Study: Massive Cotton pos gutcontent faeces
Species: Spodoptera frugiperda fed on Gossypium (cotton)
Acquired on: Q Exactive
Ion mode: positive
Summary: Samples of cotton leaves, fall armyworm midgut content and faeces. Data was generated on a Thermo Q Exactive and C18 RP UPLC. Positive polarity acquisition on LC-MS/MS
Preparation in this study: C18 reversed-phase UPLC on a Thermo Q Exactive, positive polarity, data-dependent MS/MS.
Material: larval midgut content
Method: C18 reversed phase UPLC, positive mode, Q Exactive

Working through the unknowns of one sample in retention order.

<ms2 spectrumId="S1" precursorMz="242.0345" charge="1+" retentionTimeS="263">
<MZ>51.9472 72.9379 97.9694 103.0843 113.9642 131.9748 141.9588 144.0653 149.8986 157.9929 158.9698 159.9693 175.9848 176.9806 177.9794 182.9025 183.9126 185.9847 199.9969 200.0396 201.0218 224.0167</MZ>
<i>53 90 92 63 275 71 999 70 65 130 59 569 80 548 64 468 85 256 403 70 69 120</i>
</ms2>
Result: Reads as inorganic or metal-containing ion.

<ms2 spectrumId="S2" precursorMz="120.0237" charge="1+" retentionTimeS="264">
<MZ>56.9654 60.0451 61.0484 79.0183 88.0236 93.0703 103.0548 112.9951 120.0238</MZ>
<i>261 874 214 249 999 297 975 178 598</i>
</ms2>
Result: Small ions: 60.0451 C2H6NO+.

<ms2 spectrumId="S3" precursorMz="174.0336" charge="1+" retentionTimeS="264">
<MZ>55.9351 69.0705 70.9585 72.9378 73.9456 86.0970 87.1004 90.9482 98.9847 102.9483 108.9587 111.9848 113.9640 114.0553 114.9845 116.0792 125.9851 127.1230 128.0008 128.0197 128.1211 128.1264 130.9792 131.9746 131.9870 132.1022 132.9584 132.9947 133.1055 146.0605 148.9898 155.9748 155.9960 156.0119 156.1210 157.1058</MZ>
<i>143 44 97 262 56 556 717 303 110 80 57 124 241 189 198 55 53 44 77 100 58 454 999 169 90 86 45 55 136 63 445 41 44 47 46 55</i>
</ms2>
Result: Likely iron adduct ion: FeC6H14O2+.

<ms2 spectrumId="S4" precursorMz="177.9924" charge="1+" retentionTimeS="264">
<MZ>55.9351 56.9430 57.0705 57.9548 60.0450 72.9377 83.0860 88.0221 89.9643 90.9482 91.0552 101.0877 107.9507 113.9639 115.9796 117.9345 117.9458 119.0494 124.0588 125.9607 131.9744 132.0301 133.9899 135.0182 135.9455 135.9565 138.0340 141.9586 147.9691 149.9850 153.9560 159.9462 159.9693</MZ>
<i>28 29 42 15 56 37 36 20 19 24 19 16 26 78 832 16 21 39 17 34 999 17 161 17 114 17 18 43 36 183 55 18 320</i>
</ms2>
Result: Reads as inorganic or metal-containing ion.

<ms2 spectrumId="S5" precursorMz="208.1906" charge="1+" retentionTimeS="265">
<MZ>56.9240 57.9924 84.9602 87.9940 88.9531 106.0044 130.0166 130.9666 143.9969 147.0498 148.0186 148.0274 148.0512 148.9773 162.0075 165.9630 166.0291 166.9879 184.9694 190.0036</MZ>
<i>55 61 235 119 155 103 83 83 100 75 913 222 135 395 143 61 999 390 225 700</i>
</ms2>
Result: Reads as inorganic or metal-containing ion. This scan alone may not settle the call.

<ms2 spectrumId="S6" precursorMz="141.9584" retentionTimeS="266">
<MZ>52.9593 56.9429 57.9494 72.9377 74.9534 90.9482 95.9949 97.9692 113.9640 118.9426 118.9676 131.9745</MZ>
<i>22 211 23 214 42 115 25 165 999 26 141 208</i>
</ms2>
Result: Reads as inorganic or metal-containing ion.

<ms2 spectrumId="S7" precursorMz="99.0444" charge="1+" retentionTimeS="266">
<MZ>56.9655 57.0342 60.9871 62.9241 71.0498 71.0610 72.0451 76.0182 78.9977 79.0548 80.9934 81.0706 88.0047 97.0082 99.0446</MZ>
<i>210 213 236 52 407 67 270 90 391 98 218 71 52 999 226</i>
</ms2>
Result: Neutral losses: CO to 71.0498, C2H2O to 57.0342. Small ions: 71.0498 C4H7O+.

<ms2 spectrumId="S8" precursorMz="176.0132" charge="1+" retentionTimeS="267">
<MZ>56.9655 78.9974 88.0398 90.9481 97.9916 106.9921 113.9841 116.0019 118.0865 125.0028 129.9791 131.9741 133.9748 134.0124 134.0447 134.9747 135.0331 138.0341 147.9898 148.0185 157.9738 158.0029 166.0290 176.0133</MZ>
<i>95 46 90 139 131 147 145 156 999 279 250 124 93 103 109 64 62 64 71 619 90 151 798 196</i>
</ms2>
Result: Neutral losses: H2O to 158.0029, CO to 148.0185. Small ions: 88.0398 C3H6NO2+.

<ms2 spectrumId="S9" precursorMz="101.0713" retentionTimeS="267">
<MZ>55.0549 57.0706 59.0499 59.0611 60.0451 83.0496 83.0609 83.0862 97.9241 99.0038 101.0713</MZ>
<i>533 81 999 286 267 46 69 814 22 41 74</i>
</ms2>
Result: Best ion formula, uncertain: C4H9N2O+.
Peaks:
  59.0499: C3H7O+ loss of CH2N2
  59.0611: C2H7N2+ loss of C2H2O
  60.0451: C2H6NO+ loss of C2H3N
  83.0609: C4H7N2+ loss of H2O
  101.0713: C4H9N2O+ (precursor)
Possible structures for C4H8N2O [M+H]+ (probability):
  N-Nitrosopyrrolidine (NPYR), O=NN1CCCC1: 0.30
  other: 0.70

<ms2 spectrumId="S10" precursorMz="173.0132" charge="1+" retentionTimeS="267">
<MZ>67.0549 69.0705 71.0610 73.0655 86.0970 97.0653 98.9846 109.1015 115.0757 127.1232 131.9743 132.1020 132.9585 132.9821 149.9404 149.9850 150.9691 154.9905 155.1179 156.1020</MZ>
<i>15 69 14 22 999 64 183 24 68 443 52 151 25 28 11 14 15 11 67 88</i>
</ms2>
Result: Reads as inorganic or metal-containing ion. This scan alone may not settle the call.

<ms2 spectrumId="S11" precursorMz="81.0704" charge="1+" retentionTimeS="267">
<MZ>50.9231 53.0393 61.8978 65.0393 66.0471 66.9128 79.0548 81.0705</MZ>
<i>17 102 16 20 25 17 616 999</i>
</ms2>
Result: Neutral losses: C2H4 to 53.0393. Small ions: 79.0548 C6H7+.

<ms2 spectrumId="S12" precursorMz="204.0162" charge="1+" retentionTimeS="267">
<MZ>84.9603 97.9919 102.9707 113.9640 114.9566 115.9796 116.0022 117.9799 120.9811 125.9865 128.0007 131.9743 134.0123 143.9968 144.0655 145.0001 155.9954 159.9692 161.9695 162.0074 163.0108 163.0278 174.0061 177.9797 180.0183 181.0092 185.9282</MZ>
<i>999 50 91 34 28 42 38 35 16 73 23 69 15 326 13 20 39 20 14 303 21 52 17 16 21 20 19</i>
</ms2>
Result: Reads as inorganic or metal-containing ion.

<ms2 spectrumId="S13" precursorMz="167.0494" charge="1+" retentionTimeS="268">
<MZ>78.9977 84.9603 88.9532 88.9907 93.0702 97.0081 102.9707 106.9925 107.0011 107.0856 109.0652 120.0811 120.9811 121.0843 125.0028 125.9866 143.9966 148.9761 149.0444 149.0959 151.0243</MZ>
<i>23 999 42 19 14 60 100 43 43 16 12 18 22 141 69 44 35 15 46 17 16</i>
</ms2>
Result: Likely calcium adduct ion: CaC6H11N2O+.

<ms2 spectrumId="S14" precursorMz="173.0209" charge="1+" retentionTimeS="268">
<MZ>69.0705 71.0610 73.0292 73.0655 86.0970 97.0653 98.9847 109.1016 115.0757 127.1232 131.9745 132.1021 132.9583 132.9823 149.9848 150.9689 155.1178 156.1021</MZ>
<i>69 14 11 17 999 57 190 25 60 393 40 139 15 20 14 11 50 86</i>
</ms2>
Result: Not annotated.

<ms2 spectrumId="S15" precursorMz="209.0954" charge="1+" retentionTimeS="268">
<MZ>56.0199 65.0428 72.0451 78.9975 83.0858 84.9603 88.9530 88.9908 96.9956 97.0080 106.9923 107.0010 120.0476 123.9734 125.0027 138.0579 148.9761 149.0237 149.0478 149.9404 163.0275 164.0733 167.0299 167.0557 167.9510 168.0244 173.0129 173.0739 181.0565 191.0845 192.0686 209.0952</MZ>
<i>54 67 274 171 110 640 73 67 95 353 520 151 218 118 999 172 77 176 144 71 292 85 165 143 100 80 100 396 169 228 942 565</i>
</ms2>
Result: Neutral losses: NH3 to 192.0686, H2O to 191.0845, 2 H2O to 173.0739. Small ions: 83.0858 C6H11+, 72.0451 C3H6NO+.

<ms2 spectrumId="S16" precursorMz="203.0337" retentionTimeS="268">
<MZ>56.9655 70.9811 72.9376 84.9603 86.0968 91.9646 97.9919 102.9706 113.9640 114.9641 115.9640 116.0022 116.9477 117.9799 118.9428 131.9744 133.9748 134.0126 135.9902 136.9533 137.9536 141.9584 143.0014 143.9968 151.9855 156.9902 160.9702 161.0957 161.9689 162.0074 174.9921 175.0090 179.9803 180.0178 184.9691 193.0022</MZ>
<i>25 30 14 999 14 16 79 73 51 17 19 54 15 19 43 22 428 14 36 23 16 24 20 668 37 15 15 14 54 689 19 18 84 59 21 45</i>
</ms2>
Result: Reads as inorganic or metal-containing ion.
